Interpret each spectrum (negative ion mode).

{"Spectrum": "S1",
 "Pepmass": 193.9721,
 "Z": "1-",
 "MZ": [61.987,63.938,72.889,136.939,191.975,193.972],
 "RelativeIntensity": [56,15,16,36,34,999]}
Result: Reads as inorganic or metal-containing ion. Confidence 0.80. Retention time: 1130 s. Energy setting: 35.

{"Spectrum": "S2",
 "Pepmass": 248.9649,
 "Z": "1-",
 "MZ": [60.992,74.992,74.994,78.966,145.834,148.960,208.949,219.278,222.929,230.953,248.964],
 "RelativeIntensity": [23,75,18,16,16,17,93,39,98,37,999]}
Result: Reads as inorganic or metal-containing ion. Confidence 0.80. Retention time: 1132 s. Energy setting: 35.

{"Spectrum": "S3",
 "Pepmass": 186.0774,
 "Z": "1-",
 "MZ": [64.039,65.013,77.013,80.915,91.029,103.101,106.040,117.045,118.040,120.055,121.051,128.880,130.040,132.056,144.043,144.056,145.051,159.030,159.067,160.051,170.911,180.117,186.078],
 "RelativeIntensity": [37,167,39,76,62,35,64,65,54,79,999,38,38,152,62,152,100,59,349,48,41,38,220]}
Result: Losses from the precursor: HCN to 159.067. Fragments with one fitting formula: 159.067 C7H11O4-, 145.051 C6H9O4-. Tentative formulas, best first: C8H12NO4-, score 0.32. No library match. Retention time: 1132 s. Energy setting: 35.

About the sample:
Acquired on: Q Exactive
Sample: run type: pooled QC; method: HILIC negative mode DDA; chromatography: HILIC; SeQuant ZIC- pHILIC (150 x 2.1mm,5um); material: Marine particulate matter
Title: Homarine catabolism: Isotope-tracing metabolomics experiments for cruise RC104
